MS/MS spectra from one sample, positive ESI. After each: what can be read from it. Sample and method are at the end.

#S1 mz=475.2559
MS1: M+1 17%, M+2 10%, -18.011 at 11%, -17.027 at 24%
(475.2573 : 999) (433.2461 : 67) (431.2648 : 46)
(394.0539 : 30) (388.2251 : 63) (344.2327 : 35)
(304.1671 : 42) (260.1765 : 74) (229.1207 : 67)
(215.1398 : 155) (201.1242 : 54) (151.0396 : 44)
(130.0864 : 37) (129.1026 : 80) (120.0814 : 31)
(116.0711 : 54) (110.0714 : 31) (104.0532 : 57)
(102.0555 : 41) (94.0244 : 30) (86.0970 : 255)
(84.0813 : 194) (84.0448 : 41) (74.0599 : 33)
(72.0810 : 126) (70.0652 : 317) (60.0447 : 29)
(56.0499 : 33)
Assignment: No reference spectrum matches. Formula: undetermined. Mass differences fit C2H2O to 433.2461. Low-mass fragments fit 130.0864 C6H12NO2+, 129.1026 C6H13N2O+, 120.0814 C8H10N+, 116.0711 C5H10NO2+, 110.0714 C5H8N3+, 102.0555 C4H8NO2+, 86.0970 C5H12N+, 84.0813 C5H10N+, 84.0448 C4H6NO+, 74.0599 C3H8NO+, 72.0810 C4H10N+, 70.0652 C4H8N+, 60.0447 C2H6NO+, 56.0499 C3H6N+. Commonly read as 86.0970 (leucine or isoleucine immonium), 84.0813 (lysine or pipecolate immonium), 70.0652 (proline immonium), though other structures fit. Retention 362 s. Collision energy 30.

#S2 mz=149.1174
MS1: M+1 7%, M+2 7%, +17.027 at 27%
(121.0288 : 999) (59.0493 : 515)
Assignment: Ion formula probably C7H17O3+. This scan alone may not settle the call. Retention 362 s. Collision energy 30.

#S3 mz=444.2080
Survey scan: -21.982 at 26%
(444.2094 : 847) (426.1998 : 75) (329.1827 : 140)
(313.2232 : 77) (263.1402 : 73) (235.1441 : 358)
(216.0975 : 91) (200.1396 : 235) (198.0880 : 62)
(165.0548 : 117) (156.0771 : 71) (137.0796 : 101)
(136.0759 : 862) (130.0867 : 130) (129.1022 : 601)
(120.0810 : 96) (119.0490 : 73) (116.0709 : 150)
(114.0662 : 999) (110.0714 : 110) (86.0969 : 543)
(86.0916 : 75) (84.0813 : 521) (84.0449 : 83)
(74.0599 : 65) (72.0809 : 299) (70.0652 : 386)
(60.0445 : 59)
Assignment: Ion formula probably C17H34NO12+. The call may need more than this one scan. Retention 365 s. Collision energy 30.
Peaks: 444.2094 precursor; 329.1827 C16H27NO6+•; 165.0548 C9H9O3+; 119.0490 C8H7O+

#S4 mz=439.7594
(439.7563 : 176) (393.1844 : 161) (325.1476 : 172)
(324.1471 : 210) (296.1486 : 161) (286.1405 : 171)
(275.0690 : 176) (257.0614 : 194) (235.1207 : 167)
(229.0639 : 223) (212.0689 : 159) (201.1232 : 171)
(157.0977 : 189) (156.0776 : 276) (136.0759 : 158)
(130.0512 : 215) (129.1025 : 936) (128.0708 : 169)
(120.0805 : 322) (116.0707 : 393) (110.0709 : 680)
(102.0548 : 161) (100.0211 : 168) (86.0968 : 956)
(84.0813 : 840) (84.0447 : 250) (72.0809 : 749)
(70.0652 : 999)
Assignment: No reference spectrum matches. Formula: undetermined. Low-mass fragments fit 157.0977 C7H13N2O2+, 136.0759 C8H10NO+, 129.1025 C6H13N2O+, 128.0708 C6H10NO2+, 120.0805 C8H10N+, 116.0707 C5H10NO2+, 110.0709 C5H8N3+, 102.0548 C4H8NO2+, 86.0968 C5H12N+, 84.0813 C5H10N+, 84.0447 C4H6NO+, 72.0809 C4H10N+, 70.0652 C4H8N+. Commonly read as 136.0759 (tyrosine immonium), 120.0805 (phenylalanine immonium), 110.0709 (histidine immonium), though other structures fit. Retention 365 s. Collision energy 30.

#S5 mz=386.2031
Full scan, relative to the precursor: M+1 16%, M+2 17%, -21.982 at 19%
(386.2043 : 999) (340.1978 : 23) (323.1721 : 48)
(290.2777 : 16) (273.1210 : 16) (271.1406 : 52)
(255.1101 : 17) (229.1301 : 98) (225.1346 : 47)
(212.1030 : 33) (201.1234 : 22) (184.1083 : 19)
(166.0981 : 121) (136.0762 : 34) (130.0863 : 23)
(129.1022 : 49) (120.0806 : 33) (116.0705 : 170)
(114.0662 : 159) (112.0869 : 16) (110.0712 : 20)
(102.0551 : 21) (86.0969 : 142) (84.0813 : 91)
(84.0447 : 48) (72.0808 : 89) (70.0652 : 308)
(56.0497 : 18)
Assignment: Ion formula probably C16H28N5O6+. The call may need more than this one scan. Retention 366 s. Collision energy 30.
Peaks: 386.2043 precursor; 340.1978 C15H26N5O4+ loss of CH2O2; 323.1721 C15H23N4O4+ loss of CH5NO2; 271.1406 C11H19N4O4+; 229.1301 C9H17N4O3+; 225.1346 C10H17N4O2+; 212.1030 C9H14N3O3+; 201.1234 C9H17N2O3+; 184.1083 C8H14N3O2+; 166.0981 C8H12N3O+; 136.0762 C8H10NO+; 130.0863 C6H12NO2+; 129.1022 C6H13N2O+; 120.0806 C8H10N+; 116.0705 C5H10NO2+; 114.0662 C4H8N3O+; 112.0869 C5H10N3+; 110.0712 C5H8N3+; 102.0551 C4H8NO2+; 86.0969 C5H12N+; 84.0813 C5H10N+; 84.0447 C4H6NO+; 72.0808 C4H10N+; 70.0652 C4H8N+; 56.0497 C3H6N+
Candidates for C16H27N5O6 [M+H]+, with the chance of each: CC(N)C(=O)NC(C)C(=O)NCC(=O)N1CCCC1C(=O)NC(C)C(=O)O (in silico), p=0.11; none of these, p=0.89

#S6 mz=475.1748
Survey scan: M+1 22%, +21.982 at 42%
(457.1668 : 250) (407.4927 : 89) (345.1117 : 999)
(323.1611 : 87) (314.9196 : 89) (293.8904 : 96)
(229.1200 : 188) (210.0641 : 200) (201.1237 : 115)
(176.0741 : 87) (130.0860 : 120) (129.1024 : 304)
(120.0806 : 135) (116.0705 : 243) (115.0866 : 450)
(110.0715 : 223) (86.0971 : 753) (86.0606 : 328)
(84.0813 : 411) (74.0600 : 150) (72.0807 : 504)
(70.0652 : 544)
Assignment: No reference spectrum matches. Formula: undetermined. Low-mass fragments fit 130.0860 C6H12NO2+, 129.1024 C6H13N2O+, 120.0806 C8H10N+, 116.0705 C5H10NO2+, 115.0866 C5H11N2O+, 110.0715 C5H8N3+, 86.0971 C5H12N+, 86.0606 C4H8NO+, 84.0813 C5H10N+, 74.0600 C3H8NO+, 72.0807 C4H10N+, 70.0652 C4H8N+. Commonly read as 110.0715 (histidine immonium), 86.0971 (leucine or isoleucine immonium), 84.0813 (lysine or pipecolate immonium), though other structures fit. Retention 368 s. Collision energy 30.

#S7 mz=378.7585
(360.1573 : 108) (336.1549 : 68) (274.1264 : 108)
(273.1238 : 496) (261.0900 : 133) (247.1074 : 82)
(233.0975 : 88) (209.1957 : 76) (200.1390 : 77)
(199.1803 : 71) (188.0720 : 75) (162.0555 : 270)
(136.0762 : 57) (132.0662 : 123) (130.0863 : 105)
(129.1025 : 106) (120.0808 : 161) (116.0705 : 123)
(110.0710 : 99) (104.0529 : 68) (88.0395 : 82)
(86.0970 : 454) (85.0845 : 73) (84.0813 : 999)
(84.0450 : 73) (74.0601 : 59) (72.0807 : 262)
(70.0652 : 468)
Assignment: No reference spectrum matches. Formula: undetermined. Low-mass fragments fit 136.0762 C8H10NO+, 132.0662 C5H10NO3+, 130.0863 C6H12NO2+, 129.1025 C6H13N2O+, 120.0808 C8H10N+, 116.0705 C5H10NO2+, 110.0710 C5H8N3+, 88.0395 C3H6NO2+, 86.0970 C5H12N+, 84.0813 C5H10N+, 84.0450 C4H6NO+, 74.0601 C3H8NO+, 72.0807 C4H10N+, 70.0652 C4H8N+. Commonly read as 120.0808 (phenylalanine immonium), 86.0970 (leucine or isoleucine immonium), 84.0813 (lysine or pipecolate immonium), though other structures fit. The spectrum may be mixed. Retention 368 s. Collision energy 30.

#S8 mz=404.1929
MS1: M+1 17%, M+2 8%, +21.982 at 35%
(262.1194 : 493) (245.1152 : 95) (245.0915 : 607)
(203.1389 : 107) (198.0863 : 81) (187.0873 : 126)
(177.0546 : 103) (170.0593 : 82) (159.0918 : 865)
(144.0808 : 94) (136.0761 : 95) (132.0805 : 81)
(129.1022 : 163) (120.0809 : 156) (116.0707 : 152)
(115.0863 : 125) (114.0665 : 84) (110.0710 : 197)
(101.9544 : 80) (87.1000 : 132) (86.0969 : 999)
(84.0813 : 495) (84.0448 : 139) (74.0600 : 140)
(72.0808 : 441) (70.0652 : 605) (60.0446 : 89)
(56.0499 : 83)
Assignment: Likely formula C19H25N5O5 ([M+H]+, ion C19H26N5O5+). Likely class: Polypeptides. This scan alone may not settle the call. Retention 369 s. Collision energy 30.
Peaks: 262.1194 C13H16N3O3+; 245.0915 C13H13N2O3+; 203.1389 C9H19N2O3+; 187.0873 C11H11N2O+; 177.0546 C10H9O3+; 170.0593 C11H8NO+; 159.0918 C10H11N2+; 144.0808 C10H10N+; 136.0761 C8H10NO+; 132.0805 C9H10N+; 129.1022 C6H13N2O+; 120.0809 C8H10N+; 116.0707 C5H10NO2+; 115.0863 C5H11N2O+; 114.0665 C4H8N3O+; 110.0710 C5H8N3+; 86.0969 C5H12N+; 84.0813 C5H10N+; 84.0448 C4H6NO+; 74.0600 C3H8NO+; 72.0808 C4H10N+; 70.0652 C4H8N+; 60.0446 C2H6NO+; 56.0499 C3H6N+
Candidates for C19H25N5O5 [M+H]+, with the chance of each: CC(N)C(=O)NC(C)C(=O)NC(Cc1c[nH]c2ccccc12)C(=O)NCC(=O)O (in silico), p=0.11; none of these, p=0.89

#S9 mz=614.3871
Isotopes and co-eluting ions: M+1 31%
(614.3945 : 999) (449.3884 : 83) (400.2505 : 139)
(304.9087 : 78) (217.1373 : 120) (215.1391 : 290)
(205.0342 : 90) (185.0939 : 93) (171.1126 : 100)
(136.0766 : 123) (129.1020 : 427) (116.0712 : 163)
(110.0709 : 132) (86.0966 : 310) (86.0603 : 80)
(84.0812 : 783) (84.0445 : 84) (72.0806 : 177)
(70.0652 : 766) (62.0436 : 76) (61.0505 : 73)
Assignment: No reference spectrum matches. Formula: undetermined. Low-mass fragments fit 171.1126 C8H15N2O2+, 129.1020 C6H13N2O+, 116.0712 C5H10NO2+, 110.0709 C5H8N3+, 86.0966 C5H12N+, 86.0603 C4H8NO+, 84.0812 C5H10N+, 84.0445 C4H6NO+, 72.0806 C4H10N+, 70.0652 C4H8N+. Commonly read as 110.0709 (histidine immonium), 86.0966 (leucine or isoleucine immonium), 84.0812 (lysine or pipecolate immonium), though other structures fit. Retention 371 s. Collision energy 30.

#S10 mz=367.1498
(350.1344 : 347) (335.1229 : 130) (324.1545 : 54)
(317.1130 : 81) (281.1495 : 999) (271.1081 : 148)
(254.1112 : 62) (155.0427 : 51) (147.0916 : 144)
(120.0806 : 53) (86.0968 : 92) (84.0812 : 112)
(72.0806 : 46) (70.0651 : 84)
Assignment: Ion formula probably C17H23N2O7+. The spectrum may be mixed. Retention 372 s. Collision energy 30.
Peaks: 335.1229 C16H19N2O6+ loss of CH4O; 317.1130 C16H17N2O5+ loss of CH6O2; 281.1495 C14H21N2O4+ loss of C3H2O3; 271.1081 C15H15N2O3+ loss of C2H8O4; 147.0916 C9H11N2+; 120.0806 C8H10N+; 86.0968 C5H12N+; 84.0812 C5H10N+; 72.0806 C4H10N+; 70.0651 C4H8N+

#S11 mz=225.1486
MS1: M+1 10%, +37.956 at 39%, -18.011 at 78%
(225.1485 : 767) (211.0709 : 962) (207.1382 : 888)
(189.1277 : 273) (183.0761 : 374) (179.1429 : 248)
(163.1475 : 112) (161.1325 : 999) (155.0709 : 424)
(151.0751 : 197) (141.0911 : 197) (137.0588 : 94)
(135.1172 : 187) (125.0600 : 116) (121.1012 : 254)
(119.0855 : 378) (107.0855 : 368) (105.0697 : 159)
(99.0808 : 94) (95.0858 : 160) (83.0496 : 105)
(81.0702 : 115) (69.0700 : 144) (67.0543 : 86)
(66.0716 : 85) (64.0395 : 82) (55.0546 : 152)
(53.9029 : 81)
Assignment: Likely formula C13H20O3 ([M+H]+, ion C13H21O3+). Retention 372 s. Collision energy 30.
Peaks: 225.1485 precursor; 207.1382 C13H19O2+ loss of H2O; 189.1277 C13H17O+ loss of 2 H2O; 179.1429 C12H19O+ loss of CH2O2; 163.1475 C12H19+ loss of CH2O3; 161.1325 C12H17+ loss of CH2O2 + H2O; 155.0709 C8H11O3+ loss of C5H10; 151.0751 C9H11O2+ loss of C4H10O; 141.0911 C8H13O2+ loss of C5H8O; 135.1172 C10H15+ loss of C3H6O3; 125.0600 C7H9O2+; 121.1012 C9H13+; 119.0855 C9H11+; 107.0855 C8H11+; 105.0697 C8H9+; 99.0808 C6H11O+; 95.0858 C7H11+; 83.0496 C5H7O+; 81.0702 C6H9+; 69.0700 C5H9+; 67.0543 C5H7+; 55.0546 C4H7+

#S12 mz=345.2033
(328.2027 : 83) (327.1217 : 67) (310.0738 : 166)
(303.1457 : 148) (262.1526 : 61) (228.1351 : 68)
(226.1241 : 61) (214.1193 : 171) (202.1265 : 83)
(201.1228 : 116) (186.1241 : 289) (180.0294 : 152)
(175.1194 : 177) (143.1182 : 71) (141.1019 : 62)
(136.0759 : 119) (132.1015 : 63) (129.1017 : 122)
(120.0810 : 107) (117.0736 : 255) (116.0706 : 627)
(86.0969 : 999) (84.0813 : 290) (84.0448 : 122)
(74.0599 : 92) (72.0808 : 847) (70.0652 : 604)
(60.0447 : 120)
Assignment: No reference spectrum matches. Ranked ion formulas (unconfirmed): C17H25N6O2+ (score 0.16, explains 72%). Low-mass fragments fit 143.1182 C7H15N2O+, 141.1019 C7H13N2O+, 136.0759 C8H10NO+, 120.0810 C8H10N+, 116.0706 C5H10NO2+, 86.0969 C5H12N+, 84.0813 C5H10N+, 84.0448 C4H6NO+, 74.0599 C3H8NO+, 72.0808 C4H10N+, 70.0652 C4H8N+, 60.0447 C2H6NO+. Commonly read as 86.0969 (leucine or isoleucine immonium), 84.0813 (lysine or pipecolate immonium), 70.0652 (proline immonium), though other structures fit. The spectrum may be mixed. Retention 373 s. Collision energy 30.

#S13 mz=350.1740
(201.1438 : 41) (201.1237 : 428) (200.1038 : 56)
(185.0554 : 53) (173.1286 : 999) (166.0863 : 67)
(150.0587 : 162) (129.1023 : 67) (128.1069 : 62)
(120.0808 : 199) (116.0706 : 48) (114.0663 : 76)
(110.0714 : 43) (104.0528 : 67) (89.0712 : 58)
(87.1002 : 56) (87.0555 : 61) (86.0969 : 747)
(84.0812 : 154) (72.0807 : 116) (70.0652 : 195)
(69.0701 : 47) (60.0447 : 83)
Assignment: Likely formula C14H27N3O5S ([M+H]+, ion C14H28N3O5S+). Likely class: Carboxylic acids and derivatives. The spectrum may be mixed. Retention 374 s. Collision energy 30.
Peaks: 201.1237 C9H17N2O3+; 200.1038 C8H14N3O3+; 185.0554 C7H9N2O4+; 173.1286 C8H17N2O2+; 166.0863 C9H12NO2+; 150.0587 C5H12NO2S+; 129.1023 C6H13N2O+; 128.1069 C7H14NO+; 120.0808 C8H10N+; 116.0706 C5H10NO2+; 114.0663 C4H8N3O+; 110.0714 C5H8N3+; 104.0528 C4H10NS+; 89.0712 C3H9N2O+; 87.0555 C3H7N2O+; 86.0969 C5H12N+; 84.0812 C5H10N+; 72.0807 C4H10N+; 70.0652 C4H8N+; 69.0701 C5H9+; 60.0447 C2H6NO+
Candidates for C14H27N3O5S [M+H]+, with the chance of each: Ser-Ile-Met, CCC(C)C(NC(=O)C(N)CO)C(=O)NC(CCSC)C(=O)O, p=0.30; Ser-Leu-Met, CSCCC(NC(=O)C(CC(C)C)NC(=O)C(N)CO)C(=O)O, p=0.16; none of these, p=0.54

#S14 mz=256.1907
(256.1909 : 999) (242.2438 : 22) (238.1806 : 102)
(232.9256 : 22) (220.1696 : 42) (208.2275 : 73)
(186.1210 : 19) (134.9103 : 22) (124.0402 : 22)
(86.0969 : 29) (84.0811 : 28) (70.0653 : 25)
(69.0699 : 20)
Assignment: Ion formula probably C14H26NO3+. Retention 374 s. Collision energy 30.
Peaks: 256.1909 precursor; 238.1806 C14H24NO2+ loss of H2O; 220.1696 C14H22NO+ loss of 2 H2O; 124.0402 C6H6NO2+; 86.0969 C5H12N+; 84.0811 C5H10N+; 70.0653 C4H8N+; 69.0699 C5H9+

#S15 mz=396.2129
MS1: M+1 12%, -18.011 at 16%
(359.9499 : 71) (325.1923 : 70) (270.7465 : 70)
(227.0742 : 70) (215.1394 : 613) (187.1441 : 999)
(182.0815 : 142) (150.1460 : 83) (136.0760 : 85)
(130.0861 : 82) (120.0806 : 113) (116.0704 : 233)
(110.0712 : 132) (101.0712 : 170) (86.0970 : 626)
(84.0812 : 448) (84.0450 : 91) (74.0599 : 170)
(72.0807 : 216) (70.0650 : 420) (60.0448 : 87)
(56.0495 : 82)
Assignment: Likely formula C19H29N3O6 ([M+H]+, ion C19H30N3O6+). Likely class: Polypeptides. Retention 375 s. Collision energy 30.
Peaks: 215.1394 C10H19N2O3+; 187.1441 C9H19N2O2+; 182.0815 C9H12NO3+; 136.0760 C8H10NO+; 130.0861 C6H12NO2+; 120.0806 C8H10N+; 116.0704 C5H10NO2+; 110.0712 C5H8N3+; 101.0712 C4H9N2O+; 86.0970 C5H12N+; 84.0812 C5H10N+; 84.0450 C4H6NO+; 74.0599 C3H8NO+; 72.0807 C4H10N+; 70.0650 C4H8N+; 60.0448 C2H6NO+; 56.0495 C3H6N+
Candidates for C19H29N3O6 [M+H]+, with the chance of each: Thr-Leu-Tyr, CC(C)CC(NC(=O)C(N)C(C)O)C(=O)NC(Cc1ccc(O)cc1)C(=O)O, p=0.27; Thr-Ile-Tyr, CCC(C)C(NC(=O)C(N)C(C)O)C(=O)NC(Cc1ccc(O)cc1)C(=O)O, p=0.11; none of these, p=0.62

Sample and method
MS platform: Thermo Q Exactive Orbitrap
Study design: Mouse intestinal contents were profiled by untargeted metabolomics to see how enterotoxigenic Bacteroides fragilis and its toxin BFT change the gut metabolome.
Run type: pooled QC
Sample: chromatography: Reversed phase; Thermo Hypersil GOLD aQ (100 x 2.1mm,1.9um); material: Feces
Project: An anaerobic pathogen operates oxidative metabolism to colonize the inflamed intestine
